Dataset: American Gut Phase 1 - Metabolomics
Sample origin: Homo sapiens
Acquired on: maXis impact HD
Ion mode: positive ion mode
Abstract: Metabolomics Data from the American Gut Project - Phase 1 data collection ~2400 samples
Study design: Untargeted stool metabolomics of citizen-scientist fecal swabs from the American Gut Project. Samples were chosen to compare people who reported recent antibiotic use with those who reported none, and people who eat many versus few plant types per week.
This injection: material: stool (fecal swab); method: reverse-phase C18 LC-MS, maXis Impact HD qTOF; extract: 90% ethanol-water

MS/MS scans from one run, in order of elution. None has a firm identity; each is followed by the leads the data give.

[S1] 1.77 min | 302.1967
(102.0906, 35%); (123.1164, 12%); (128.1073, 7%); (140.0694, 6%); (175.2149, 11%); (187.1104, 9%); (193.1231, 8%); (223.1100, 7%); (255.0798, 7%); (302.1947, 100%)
[M+H]+ of C15H27NO5; best candidate, uncertain: CC1(C)CC(OC(=O)CCC(=O)O)CC(C)(C)N1CCO. This scan alone may not settle the call. Estimated probability 0.51.
Possible structures for C15H27NO5 [M+H]+ (probability): CC1(C)CC(OC(=O)CCC(=O)O)CC(C)(C)N1CCO (0.51) | CC1(C)CC(O)CC(C)(C)N1CCOC(=O)CCC(=O)O (0.04) | CCON1C(C)(C)CC(OC(=O)CCC(=O)O)CC1(C)C (0.03) | CC(O)N1C(C)(C)CC(OC(=O)CCC(=O)O)CC1(C)C (0.03) | something else (0.39)

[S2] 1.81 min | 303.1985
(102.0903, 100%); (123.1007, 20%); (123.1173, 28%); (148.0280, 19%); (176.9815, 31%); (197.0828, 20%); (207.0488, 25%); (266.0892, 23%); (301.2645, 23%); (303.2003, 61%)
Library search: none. Formula: undetermined. By mass alone: 123.1173 C9H15+.

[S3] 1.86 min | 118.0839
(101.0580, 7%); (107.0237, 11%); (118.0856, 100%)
Ion formula probably C5H12NO2+.

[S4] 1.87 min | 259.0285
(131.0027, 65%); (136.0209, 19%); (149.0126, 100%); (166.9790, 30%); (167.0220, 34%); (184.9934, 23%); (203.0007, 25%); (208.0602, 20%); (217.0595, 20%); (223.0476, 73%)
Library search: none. Formula: undetermined.

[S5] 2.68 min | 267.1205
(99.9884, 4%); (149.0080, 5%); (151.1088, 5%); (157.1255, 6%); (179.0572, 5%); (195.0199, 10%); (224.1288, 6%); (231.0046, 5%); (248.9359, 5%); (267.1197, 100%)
Ion formula C12H20NaO5+; adduct and structure open. Another ion of the same compound would help confirm this.

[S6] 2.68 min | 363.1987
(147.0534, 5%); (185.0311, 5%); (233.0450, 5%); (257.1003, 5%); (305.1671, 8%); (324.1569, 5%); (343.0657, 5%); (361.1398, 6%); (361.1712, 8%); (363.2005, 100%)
Ion formula probably C15H32NaO8+. Another ion of the same compound would help confirm this.

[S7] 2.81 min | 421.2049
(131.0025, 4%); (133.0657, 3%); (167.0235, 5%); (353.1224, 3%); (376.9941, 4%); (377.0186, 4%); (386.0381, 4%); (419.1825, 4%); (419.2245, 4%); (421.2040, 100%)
Ion formula probably C17H34NaO10+. Another ion of the same compound would help confirm this.

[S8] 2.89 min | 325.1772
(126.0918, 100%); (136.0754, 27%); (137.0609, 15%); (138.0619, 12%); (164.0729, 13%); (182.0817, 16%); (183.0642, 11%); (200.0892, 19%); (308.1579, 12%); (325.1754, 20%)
Ion C16H25N2O5+, likely [M+H]+ of C16H24N2O5; structure open. This scan alone may not settle the call. Estimated probability 0.70.

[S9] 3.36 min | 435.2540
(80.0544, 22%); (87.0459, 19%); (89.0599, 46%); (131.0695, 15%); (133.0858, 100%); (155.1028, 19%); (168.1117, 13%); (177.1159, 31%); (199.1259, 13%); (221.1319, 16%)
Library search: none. Formula: undetermined. By mass alone: 89.0599 C4H9O2+.

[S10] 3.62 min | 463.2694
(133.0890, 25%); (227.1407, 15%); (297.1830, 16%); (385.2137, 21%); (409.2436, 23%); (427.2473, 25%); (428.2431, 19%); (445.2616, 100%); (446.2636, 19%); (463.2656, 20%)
Assigned ions: 427.2473 C26H35O5+, 297.1830 C20H25O2+. Ion formula C26H39O7+; adduct and structure open.

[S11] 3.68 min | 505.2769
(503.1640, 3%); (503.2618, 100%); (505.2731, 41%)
Ion formula probably C26H42NaO8+.

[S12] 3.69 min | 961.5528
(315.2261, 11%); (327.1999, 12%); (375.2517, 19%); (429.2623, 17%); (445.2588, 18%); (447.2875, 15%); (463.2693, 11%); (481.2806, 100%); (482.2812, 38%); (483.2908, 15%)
Assigned ions: 481.2806 C26H41O8+, 375.2517 C23H35O4+. Ion formula probably C52H81O16+. Estimated probability 0.56.

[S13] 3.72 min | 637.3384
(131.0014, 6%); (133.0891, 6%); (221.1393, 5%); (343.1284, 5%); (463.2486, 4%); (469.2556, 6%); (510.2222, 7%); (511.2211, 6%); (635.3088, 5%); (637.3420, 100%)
Ion formula probably C28H54NaO14+. Another ion of the same compound would help confirm this.

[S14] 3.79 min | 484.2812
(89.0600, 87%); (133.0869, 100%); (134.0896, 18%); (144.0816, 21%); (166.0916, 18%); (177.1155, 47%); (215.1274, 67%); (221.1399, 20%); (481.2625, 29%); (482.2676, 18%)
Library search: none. Formula: undetermined. By mass alone: 89.0600 C4H9O2+.

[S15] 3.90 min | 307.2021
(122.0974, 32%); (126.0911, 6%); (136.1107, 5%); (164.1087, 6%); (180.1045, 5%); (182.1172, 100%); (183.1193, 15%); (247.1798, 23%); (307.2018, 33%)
Ion C17H27N2O3+, likely [M+H]+ of C17H26N2O3; structure open. This scan alone may not settle the call. Estimated probability 0.75.

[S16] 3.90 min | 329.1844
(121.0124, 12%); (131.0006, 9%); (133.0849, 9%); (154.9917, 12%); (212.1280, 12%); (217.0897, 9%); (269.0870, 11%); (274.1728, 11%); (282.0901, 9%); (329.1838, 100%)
Ion formula probably C17H26N2NaO3+. Another ion of the same compound would help confirm this.

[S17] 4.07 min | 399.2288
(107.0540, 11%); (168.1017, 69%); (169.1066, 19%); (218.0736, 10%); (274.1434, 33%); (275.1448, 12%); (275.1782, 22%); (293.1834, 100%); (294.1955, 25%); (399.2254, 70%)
Ion formula probably C23H31N2O4+. This scan alone may not settle the call.

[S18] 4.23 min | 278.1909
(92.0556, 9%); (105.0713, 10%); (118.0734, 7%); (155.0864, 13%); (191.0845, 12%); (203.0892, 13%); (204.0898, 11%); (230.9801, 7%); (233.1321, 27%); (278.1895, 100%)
Fragments: 233.1321 C18H17+, 191.0845 C15H11+. Ion formula C20H24N+; adduct and structure open.

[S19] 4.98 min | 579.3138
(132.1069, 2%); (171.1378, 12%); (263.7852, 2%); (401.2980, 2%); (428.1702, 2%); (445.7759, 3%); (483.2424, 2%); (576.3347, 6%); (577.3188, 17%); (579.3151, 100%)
Ion formula probably C29H48NaO10+.

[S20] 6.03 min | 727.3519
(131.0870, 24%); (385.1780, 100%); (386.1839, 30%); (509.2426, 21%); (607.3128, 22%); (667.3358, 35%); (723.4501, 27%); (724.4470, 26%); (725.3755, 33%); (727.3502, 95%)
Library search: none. Formula: undetermined.

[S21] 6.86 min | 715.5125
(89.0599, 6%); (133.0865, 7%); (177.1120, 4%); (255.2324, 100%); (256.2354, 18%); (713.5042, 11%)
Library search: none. Formula: undetermined. By mass alone: 133.0865 C6H13O3+, 89.0599 C4H9O2+.

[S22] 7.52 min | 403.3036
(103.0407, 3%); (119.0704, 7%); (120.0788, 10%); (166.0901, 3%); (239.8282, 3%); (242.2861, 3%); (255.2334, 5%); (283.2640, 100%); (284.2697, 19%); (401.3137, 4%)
Main product ions: 283.2640 C18H35O2+, 119.0704 C5H11O3+. [M+H]+ of C22H42O6; probably 2-[2-(2-hexadecanoyloxyethoxy)ethoxy]acetic acid, CCCCCCCCCCCCCCCC(=O)OCCOCCOCC(=O)O or a near isomer. Estimated probability 0.70.
Possible structures for C22H42O6 [M+H]+ (probability): 2-[2-(2-hexadecanoyloxyethoxy)ethoxy]acetic acid, CCCCCCCCCCCCCCCC(=O)OCCOCCOCC(=O)O (0.70) | something else (0.30)

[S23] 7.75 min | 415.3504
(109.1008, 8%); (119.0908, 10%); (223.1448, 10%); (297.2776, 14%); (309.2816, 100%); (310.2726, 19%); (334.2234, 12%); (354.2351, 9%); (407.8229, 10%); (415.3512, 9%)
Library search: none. Formula: undetermined. By mass alone: 109.1008 C8H13+.

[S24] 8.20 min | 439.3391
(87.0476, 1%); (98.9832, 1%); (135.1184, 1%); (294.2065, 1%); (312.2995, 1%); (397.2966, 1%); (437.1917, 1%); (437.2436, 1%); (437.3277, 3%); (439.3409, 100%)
Ion formula probably C24H48NaO5+. Another ion of the same compound would help confirm this.

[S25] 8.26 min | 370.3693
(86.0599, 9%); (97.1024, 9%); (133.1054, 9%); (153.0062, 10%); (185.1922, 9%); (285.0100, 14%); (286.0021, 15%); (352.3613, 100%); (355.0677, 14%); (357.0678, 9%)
Ion formula C23H48NO2+; adduct and structure open. This scan alone may not settle the call.

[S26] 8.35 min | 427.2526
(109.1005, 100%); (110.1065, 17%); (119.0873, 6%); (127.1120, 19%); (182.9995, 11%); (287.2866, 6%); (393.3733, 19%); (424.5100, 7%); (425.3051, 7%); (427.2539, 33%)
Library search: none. Formula: undetermined. By mass alone: 127.1120 C8H15O+, 109.1005 C8H13+.

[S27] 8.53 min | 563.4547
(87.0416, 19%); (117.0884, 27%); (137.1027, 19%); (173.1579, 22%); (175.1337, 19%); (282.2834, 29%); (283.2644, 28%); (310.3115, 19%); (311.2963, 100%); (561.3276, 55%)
Ion formula probably C31H63O8+. This scan alone may not settle the call. Much of the strong signal is not assigned to this ion.

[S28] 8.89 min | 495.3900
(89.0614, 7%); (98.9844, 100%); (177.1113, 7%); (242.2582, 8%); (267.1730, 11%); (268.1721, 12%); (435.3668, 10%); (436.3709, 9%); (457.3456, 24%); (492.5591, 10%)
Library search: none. Formula: undetermined. Losses from the precursor: C2H4O2 to 435.3668.

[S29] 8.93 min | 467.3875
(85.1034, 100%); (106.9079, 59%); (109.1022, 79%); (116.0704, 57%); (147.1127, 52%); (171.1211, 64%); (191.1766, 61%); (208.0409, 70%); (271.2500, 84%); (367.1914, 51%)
Ion formula probably C32H51O2+. This scan alone may not settle the call.

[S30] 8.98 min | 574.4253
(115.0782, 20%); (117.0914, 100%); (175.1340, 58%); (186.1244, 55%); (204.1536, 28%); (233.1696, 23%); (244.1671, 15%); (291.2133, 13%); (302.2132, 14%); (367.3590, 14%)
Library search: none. Formula: undetermined. By mass alone: 117.0914 C6H13O2+.

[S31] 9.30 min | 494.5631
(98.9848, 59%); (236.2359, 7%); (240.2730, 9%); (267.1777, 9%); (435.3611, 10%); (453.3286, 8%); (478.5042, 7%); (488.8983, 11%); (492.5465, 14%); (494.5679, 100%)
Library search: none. Formula: undetermined.

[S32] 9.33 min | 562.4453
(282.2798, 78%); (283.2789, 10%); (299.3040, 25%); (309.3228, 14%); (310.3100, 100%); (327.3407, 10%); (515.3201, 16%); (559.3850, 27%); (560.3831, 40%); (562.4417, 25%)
Ion formula probably C32H61NNaO5+. Another ion of the same compound would help confirm this. Estimated probability 0.70.
